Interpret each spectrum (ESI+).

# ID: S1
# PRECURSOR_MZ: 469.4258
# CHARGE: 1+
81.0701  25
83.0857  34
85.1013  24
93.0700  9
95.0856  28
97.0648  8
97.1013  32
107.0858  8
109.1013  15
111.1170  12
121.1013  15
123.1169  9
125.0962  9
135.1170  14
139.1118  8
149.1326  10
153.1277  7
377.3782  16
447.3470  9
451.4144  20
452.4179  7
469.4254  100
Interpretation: A weak lead: MG 26:1, C29H56O4, [M+H]+. tR 366 s.
Peak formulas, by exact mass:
m/z 81.0701 C6H9+
m/z 83.0857 C6H11+
m/z 85.1013 C6H13+
m/z 93.0700 C7H9+
m/z 95.0856 C7H11+
m/z 97.0648 C6H9O+
m/z 97.1013 C7H13+
m/z 107.0858 C8H11+
m/z 109.1013 C8H13+
m/z 111.1170 C8H15+
m/z 121.1013 C9H13+
m/z 123.1169 C9H15+
m/z 125.0962 C8H13O+
m/z 135.1170 C10H15+
m/z 139.1118 C9H15O+
m/z 149.1326 C11H17+
m/z 153.1277 C10H17O+
m/z 377.3782 C26H49O+ (C3H8O3 lost)
m/z 451.4144 C29H55O3+ (H2O lost)
m/z 469.4254 C29H57O4+ (precursor)

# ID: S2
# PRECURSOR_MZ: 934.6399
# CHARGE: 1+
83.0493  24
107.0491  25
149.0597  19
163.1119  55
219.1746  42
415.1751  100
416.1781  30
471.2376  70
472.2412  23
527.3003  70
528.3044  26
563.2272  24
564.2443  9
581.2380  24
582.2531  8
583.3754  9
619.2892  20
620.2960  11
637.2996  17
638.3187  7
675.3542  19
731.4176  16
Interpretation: Likely CC(C)(C)c1cc(CCC(=O)OCC(CO)(COC(=O)CCc2cc(C(C)(C)C)c(O)c(C(C)(C)C)c2)COC(=O)CCc2cc(C(C)(C)C)c(O)c(C(C)(C)C)c2)cc(C(C)(C)C)c1O (C56H84O10, [M+NH4]+). tR 367 s.
Structure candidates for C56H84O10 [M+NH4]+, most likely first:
CC(C)(C)c1cc(CCC(=O)OCC(CO)(COC(=O)CCc2cc(C(C)(C)C)c(O)c(C(C)(C)C)c2)COC(=O)CCc2cc(C(C)(C)C)c(O)c(C(C)(C)C)c2)cc(C(C)(C)C)c1O, p=74%
not listed, p=26%
Peak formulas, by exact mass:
m/z 83.0493 C5H7O+
m/z 107.0491 C7H7O+ hydroxybenzyl
m/z 149.0597 C9H9O2+
m/z 163.1119 C11H15O+
m/z 219.1746 C15H23O+ from *Cc1cc(C(C)(C)C)c(O)c(C(C)(C)C)c1
m/z 415.1751 C23H27O7+
m/z 471.2376 C27H35O7+
m/z 527.3003 C31H43O7+
m/z 581.2380 C32H37O10+
m/z 583.3754 C39H51O4+
m/z 620.2960 C36H44O9+•
m/z 637.2996 C36H45O10+

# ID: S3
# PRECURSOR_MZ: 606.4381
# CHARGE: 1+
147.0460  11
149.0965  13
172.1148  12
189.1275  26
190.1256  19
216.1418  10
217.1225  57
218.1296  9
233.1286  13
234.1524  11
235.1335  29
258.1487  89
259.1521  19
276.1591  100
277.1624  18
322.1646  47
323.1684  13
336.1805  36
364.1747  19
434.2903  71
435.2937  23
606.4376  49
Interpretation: By mass alone: 149.0965 C10H13O+. tR 367 s.

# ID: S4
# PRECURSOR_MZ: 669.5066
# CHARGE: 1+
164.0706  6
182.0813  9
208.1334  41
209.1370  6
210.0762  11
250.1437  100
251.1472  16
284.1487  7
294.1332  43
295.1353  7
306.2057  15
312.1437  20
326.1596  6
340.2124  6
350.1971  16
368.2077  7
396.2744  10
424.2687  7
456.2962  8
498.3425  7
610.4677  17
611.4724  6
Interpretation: Ion formula probably C37H69N2O8+. This ion alone may not settle the call. tR 367 s.
Peak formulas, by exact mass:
m/z 164.0706 C9H10NO2+
m/z 182.0813 C9H12NO3+
m/z 208.1334 C12H18NO2+
m/z 210.0762 C10H12NO4+
m/z 250.1437 C14H20NO3+
m/z 284.1487 C14H22NO5+
m/z 294.1332 C15H20NO5+
m/z 306.2057 C18H28NO3+
m/z 312.1437 C15H22NO6+
m/z 326.1596 C16H24NO6+
m/z 340.2124 C18H30NO5+
m/z 350.1971 C19H28NO5+
m/z 368.2077 C19H30NO6+
m/z 396.2744 C22H38NO5+
m/z 424.2687 C23H38NO6+
m/z 456.2962 C24H42NO7+
m/z 498.3425 C27H48NO7+
m/z 610.4677 C35H64NO7+ (C2H5NO lost)

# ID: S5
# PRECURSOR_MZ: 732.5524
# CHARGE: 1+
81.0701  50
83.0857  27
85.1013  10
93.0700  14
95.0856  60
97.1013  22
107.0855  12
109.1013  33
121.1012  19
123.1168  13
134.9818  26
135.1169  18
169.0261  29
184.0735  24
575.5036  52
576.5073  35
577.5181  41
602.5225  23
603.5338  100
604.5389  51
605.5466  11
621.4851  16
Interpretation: Ion formula probably C36H78NO13+. A better scan would help confirm this. tR 368 s.

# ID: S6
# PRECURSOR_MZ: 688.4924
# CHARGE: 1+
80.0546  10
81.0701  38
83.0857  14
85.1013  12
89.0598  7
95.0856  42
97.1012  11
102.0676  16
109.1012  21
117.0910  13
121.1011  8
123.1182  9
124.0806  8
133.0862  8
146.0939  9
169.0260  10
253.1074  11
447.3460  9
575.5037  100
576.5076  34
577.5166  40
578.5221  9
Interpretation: Ion formula C37H71NO8P+; adduct and structure open. A better scan would help confirm this. tR 368 s.
Peak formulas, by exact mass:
m/z 81.0701 C6H9+
m/z 83.0857 C6H11+
m/z 85.1013 C6H13+
m/z 95.0856 C7H11+
m/z 97.1012 C7H13+
m/z 109.1012 C8H13+
m/z 117.0910 C6H13O2+
m/z 121.1011 C9H13+
m/z 169.0260 C4H10O5P+
m/z 253.1074 C13H17O5+
m/z 447.3460 C28H47O4+

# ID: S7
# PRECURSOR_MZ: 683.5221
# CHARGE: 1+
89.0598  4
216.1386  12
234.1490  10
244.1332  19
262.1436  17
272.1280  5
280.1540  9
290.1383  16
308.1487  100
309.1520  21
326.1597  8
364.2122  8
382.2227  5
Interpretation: Ion formula probably C38H71N2O8+. tR 368 s.
Peak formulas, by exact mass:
m/z 216.1386 C14H18NO+
m/z 234.1490 C14H20NO2+
m/z 244.1332 C15H18NO2+
m/z 262.1436 C15H20NO3+
m/z 272.1280 C16H18NO3+
m/z 280.1540 C15H22NO4+
m/z 290.1383 C16H20NO4+
m/z 308.1487 C16H22NO5+
m/z 326.1597 C16H24NO6+
m/z 364.2122 C20H30NO5+
m/z 382.2227 C20H32NO6+

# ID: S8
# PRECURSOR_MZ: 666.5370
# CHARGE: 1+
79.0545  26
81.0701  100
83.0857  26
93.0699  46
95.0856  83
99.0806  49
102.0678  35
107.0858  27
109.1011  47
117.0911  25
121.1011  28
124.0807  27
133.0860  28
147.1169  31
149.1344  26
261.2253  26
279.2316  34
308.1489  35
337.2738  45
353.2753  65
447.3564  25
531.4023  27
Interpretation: By mass alone: 147.1169 C11H15+, 121.1011 C9H13+, 117.0911 C6H13O2+, 109.1011 C8H13+, 107.0858 C8H11+, 99.0806 C6H11O+, 95.0856 C7H11+, 93.0699 C7H9+, 83.0857 C6H11+, 81.0701 C6H9+, 79.0545 C6H7+. tR 368 s.

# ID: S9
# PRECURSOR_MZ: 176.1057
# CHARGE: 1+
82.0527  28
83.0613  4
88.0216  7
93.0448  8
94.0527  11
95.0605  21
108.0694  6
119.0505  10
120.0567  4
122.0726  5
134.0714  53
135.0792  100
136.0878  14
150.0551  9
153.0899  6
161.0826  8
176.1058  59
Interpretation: Unknown. tR 369 s.

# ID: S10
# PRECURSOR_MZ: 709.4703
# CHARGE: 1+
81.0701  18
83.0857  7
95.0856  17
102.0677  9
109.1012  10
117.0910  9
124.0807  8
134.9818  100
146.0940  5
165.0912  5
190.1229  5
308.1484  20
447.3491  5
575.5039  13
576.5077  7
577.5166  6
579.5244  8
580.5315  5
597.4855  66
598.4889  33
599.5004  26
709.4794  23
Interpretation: By mass alone: 109.1012 C8H13+, 95.0856 C7H11+, 83.0857 C6H11+, 81.0701 C6H9+. tR 370 s.

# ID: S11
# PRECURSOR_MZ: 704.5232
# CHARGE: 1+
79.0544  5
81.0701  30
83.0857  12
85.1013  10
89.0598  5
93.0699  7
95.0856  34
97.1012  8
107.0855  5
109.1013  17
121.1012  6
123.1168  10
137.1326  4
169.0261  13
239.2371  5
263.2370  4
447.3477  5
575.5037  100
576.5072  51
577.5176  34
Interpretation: Ion C38H75NO8P+, likely [M+NH4]+ of C38H71O8P; structure open. tR 370 s.
Structure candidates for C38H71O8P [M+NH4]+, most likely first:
CCCCCC=CCC=CCCCCCCCC(=O)OC(COC(=O)CCCCCCCCCCCCCCC)COP(=O)(O)OC, p=30%
CCCCCC=CCC=CCCCCCCCC(=O)OCC(COP(=O)(O)OC)OC(=O)CCCCCCCCCCCCCCC (in silico), p=4%
not listed, p=66%
Peak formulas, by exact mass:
m/z 79.0544 C6H7+
m/z 81.0701 C6H9+
m/z 83.0857 C6H11+
m/z 85.1013 C6H13+
m/z 93.0699 C7H9+
m/z 95.0856 C7H11+
m/z 97.1012 C7H13+
m/z 107.0855 C8H11+
m/z 109.1013 C8H13+
m/z 121.1012 C9H13+
m/z 123.1168 C9H15+
m/z 137.1326 C10H17+
m/z 169.0261 C4H10O5P+
m/z 239.2371 C16H31O+
m/z 263.2370 C18H31O+
m/z 575.5037 C37H67O4+
m/z 577.5176 C37H69O4+

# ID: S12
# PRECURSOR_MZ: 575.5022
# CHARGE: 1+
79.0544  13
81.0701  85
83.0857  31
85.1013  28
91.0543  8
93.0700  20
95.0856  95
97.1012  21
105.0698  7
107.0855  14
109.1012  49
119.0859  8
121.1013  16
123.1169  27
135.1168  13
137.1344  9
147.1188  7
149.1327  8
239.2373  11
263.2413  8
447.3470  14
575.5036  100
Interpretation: Ion formula probably C37H67O4+. The call may need more than this one scan. tR 371 s.
Peak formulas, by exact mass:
m/z 79.0544 C6H7+
m/z 81.0701 C6H9+
m/z 83.0857 C6H11+
m/z 85.1013 C6H13+
m/z 91.0543 C7H7+
m/z 93.0700 C7H9+
m/z 95.0856 C7H11+
m/z 97.1012 C7H13+
m/z 105.0698 C8H9+
m/z 107.0855 C8H11+
m/z 109.1012 C8H13+
m/z 119.0859 C9H11+
m/z 121.1013 C9H13+
m/z 123.1169 C9H15+
m/z 135.1168 C10H15+
m/z 149.1327 C11H17+
m/z 239.2373 C16H31O+
m/z 447.3470 C28H47O4+
m/z 575.5036 C37H67O4+ (precursor)

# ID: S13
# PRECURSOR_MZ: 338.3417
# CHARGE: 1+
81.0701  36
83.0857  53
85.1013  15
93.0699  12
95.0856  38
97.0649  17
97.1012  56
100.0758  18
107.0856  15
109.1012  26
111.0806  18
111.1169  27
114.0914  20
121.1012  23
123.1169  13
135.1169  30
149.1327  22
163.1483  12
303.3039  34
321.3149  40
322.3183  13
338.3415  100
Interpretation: Ion C22H44NO+, likely [M+H]+ of C22H43NO; structure open. Likely class: Fatty Acyls. tR 371 s.
Peak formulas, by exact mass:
m/z 81.0701 C6H9+
m/z 83.0857 C6H11+
m/z 85.1013 C6H13+
m/z 93.0699 C7H9+
m/z 95.0856 C7H11+
m/z 97.0649 C6H9O+
m/z 97.1012 C7H13+
m/z 100.0758 C5H10NO+
m/z 107.0856 C8H11+
m/z 109.1012 C8H13+
m/z 111.0806 C7H11O+
m/z 111.1169 C8H15+
m/z 114.0914 C6H12NO+
m/z 121.1012 C9H13+
m/z 123.1169 C9H15+
m/z 135.1169 C10H15+
m/z 149.1327 C11H17+
m/z 163.1483 C12H19+
m/z 303.3039 C22H39+ (H2O + NH3 lost)
m/z 321.3149 C22H41O+ (NH3 lost)
m/z 338.3415 C22H44NO+ (precursor)

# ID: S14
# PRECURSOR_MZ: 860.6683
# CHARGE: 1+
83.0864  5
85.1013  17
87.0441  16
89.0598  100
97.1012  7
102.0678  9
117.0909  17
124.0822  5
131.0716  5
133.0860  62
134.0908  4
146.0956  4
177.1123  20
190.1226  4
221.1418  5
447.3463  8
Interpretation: [M+NH4]+ of C44H90O14; a weak lead is CCCCCCCCCCCCCCCCCCOCCOCCOCCOCCOCCOCCOCCOCCOCCOCCOCCOCCOCCO or something close to it. tR 372 s.
Structure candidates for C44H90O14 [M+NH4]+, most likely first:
CCCCCCCCCCCCCCCCCCOCCOCCOCCOCCOCCOCCOCCOCCOCCOCCOCCOCCOCCO, p=58%
not listed, p=42%
Peak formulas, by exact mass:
m/z 83.0864 C6H11+
m/z 85.1013 C6H13+
m/z 87.0441 C4H7O2+
m/z 89.0598 C4H9O2+
m/z 97.1012 C7H13+
m/z 117.0909 C6H13O2+
m/z 133.0860 C6H13O3+
m/z 177.1123 C8H17O4+
m/z 190.1226 C12H16NO+
m/z 447.3463 C28H47O4+

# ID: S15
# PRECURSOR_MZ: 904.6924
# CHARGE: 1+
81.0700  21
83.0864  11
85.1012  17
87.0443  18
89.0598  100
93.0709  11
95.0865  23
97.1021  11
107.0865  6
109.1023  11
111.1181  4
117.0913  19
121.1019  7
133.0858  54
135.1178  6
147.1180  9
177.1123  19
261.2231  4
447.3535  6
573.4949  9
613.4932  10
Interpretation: [M+NH4]+ of C46H94O15; a weak lead is CCCCCCCCCCCCCCCCCCOCCOCCOCCOCCOCCOCCOCCOCCOCCOCCOCCOCCOCCOCCO or something close to it. tR 372 s.
Structure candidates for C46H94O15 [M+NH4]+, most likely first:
CCCCCCCCCCCCCCCCCCOCCOCCOCCOCCOCCOCCOCCOCCOCCOCCOCCOCCOCCOCCO, p=60%
not listed, p=40%
Peak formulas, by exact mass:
m/z 81.0700 C6H9+
m/z 83.0864 C6H11+
m/z 85.1012 C6H13+
m/z 87.0443 C4H7O2+
m/z 89.0598 C4H9O2+
m/z 93.0709 C7H9+
m/z 95.0865 C7H11+
m/z 97.1021 C7H13+
m/z 107.0865 C8H11+
m/z 117.0913 C6H13O2+
m/z 121.1019 C9H13+
m/z 133.0858 C6H13O3+
m/z 135.1178 C10H15+
m/z 177.1123 C8H17O4+

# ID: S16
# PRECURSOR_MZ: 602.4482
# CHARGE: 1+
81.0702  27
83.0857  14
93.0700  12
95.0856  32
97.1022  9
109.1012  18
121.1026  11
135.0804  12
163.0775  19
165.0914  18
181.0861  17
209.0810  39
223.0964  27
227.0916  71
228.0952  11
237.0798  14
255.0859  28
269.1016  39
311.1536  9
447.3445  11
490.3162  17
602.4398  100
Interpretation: By mass alone: 109.1012 C8H13+, 95.0856 C7H11+, 93.0700 C7H9+, 83.0857 C6H11+, 81.0702 C6H9+. tR 372 s.

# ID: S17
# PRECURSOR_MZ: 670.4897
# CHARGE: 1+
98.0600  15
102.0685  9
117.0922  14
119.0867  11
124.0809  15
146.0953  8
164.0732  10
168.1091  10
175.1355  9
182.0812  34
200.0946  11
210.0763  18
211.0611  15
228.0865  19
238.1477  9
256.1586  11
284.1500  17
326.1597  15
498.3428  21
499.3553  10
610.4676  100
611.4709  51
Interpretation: Ion formula probably C37H68NO9+. This ion alone may not settle the call. tR 373 s.
Peak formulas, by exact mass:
m/z 98.0600 C5H8NO+
m/z 182.0812 C9H12NO3+
m/z 210.0763 C10H12NO4+
m/z 211.0611 C10H11O5+
m/z 228.0865 C10H14NO5+
m/z 284.1500 C14H22NO5+
m/z 326.1597 C16H24NO6+
m/z 498.3428 C27H48NO7+
m/z 610.4676 C35H64NO7+ (C2H4O2 lost)

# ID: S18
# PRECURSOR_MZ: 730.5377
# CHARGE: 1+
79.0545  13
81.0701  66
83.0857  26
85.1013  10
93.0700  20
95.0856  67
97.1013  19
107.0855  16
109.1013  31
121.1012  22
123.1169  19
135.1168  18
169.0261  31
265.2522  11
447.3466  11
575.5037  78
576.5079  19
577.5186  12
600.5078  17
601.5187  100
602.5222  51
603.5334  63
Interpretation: Ion formula C40H77NO8P+; adduct and structure open. A better scan would help confirm this. tR 374 s.
Peak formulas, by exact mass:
m/z 79.0545 C6H7+
m/z 81.0701 C6H9+
m/z 83.0857 C6H11+
m/z 85.1013 C6H13+
m/z 93.0700 C7H9+
m/z 95.0856 C7H11+
m/z 97.1013 C7H13+
m/z 107.0855 C8H11+
m/z 109.1013 C8H13+
m/z 121.1012 C9H13+
m/z 123.1169 C9H15+
m/z 135.1168 C10H15+
m/z 169.0261 C4H10O5P+
m/z 265.2522 C18H33O+
m/z 447.3466 C28H47O4+
m/z 575.5037 C37H67O4+
m/z 577.5186 C37H69O4+
m/z 601.5187 C39H69O4+
m/z 603.5334 C39H71O4+

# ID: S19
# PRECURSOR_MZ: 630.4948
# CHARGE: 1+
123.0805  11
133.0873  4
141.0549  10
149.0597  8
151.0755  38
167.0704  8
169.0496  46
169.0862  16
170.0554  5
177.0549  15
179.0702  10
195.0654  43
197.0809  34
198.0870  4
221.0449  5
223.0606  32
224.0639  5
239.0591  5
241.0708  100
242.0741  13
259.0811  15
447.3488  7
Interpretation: Ion C35H68NO8+, likely [M+NH4]+ of C35H64O8; structure open. tR 374 s.
Peak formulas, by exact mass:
m/z 123.0805 C8H11O+
m/z 141.0549 C7H9O3+
m/z 149.0597 C9H9O2+
m/z 151.0755 C9H11O2+
m/z 167.0704 C9H11O3+
m/z 169.0496 C8H9O4+
m/z 169.0862 C9H13O3+
m/z 177.0549 C10H9O3+
m/z 179.0702 C10H11O3+
m/z 195.0654 C10H11O4+
m/z 197.0809 C10H13O4+
m/z 221.0449 C11H9O5+
m/z 223.0606 C11H11O5+
m/z 241.0708 C11H13O6+
m/z 259.0811 C11H15O7+

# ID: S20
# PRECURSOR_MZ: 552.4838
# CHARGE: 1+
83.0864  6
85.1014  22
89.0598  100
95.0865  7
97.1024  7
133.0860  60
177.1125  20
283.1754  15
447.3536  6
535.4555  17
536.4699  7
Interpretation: [M+NH4]+ of C30H62O7; a weak lead is CCCCCCCCCCCCCCCCCCOCCOCCOCCOCCOCCOCCO or something close to it. Likely class: Organooxygen compounds. tR 375 s.
Structure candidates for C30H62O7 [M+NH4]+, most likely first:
CCCCCCCCCCCCCCCCCCOCCOCCOCCOCCOCCOCCO, p=63%
not listed, p=37%
Peak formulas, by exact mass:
m/z 83.0864 C6H11+
m/z 85.1014 C6H13+
m/z 95.0865 C7H11+
m/z 283.1754 C12H27O7+
m/z 535.4555 C30H63O7+ (NH3 lost)

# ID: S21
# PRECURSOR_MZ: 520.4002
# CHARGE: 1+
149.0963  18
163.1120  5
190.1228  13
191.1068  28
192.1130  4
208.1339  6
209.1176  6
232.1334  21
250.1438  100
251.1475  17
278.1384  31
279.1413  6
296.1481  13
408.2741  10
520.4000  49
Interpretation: Candidate ion formulas, none certain: C31H54NO5+ (78% of fragment height). Under C31H54NO5+: fragments: 408.2741 C23H38NO5+, 296.1481 C15H22NO5+, 278.1384 C15H20NO4+, 250.1438 C14H20NO3+, 232.1334 C14H18NO2+, 209.1176 C12H17O3+, 208.1339 C12H18NO2+, 191.1068 C12H15O2+, 190.1228 C12H16NO+, 163.1120 C11H15O+, 149.0963 C10H13O+. tR 375 s.

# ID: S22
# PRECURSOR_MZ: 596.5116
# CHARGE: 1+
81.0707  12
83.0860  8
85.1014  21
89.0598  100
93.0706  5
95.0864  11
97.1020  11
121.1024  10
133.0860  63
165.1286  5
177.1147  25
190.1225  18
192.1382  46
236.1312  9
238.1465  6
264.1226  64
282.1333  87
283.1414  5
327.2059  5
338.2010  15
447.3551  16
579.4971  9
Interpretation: Ion formula C32H70NO8+; adduct and structure open. A better scan would help confirm this. tR 375 s.
Peak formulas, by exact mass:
m/z 81.0707 C6H9+
m/z 83.0860 C6H11+
m/z 85.1014 C6H13+
m/z 93.0706 C7H9+
m/z 95.0864 C7H11+
m/z 97.1020 C7H13+
m/z 190.1225 C12H16NO+
m/z 192.1382 C12H18NO+

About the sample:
Species: Zea mays
Acquired on: Q-Exactive
Study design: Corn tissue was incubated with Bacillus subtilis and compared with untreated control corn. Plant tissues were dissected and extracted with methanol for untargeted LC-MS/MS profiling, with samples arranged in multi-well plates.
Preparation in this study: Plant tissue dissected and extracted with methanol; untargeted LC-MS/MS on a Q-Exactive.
Treatment: untreated control
Material: corn plant tissue
Extract: methanol
Study: Corn-Bacillus Interaction V
Keywords: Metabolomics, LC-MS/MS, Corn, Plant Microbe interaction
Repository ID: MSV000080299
